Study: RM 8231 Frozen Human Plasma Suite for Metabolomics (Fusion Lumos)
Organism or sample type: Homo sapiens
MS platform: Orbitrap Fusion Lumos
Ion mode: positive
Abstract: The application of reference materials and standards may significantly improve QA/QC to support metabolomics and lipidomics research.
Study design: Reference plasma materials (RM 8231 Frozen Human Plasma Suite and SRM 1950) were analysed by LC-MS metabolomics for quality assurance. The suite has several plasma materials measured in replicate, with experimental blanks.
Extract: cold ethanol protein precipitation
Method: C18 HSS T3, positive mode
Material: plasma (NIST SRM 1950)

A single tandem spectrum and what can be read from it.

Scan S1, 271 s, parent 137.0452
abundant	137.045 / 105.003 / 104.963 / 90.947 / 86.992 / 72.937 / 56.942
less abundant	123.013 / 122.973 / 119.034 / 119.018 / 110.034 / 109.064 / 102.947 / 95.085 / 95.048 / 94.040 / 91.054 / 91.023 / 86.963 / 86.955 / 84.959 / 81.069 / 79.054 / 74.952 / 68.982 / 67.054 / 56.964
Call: Losses from the precursor: H2O to 119.034, HCN to 110.034, HNCO to 94.040. Ion C5H5N4O+, likely [M+H]+ of C5H4N4O; structure open. Some main peaks are unassigned, so the spectrum may be mixed.
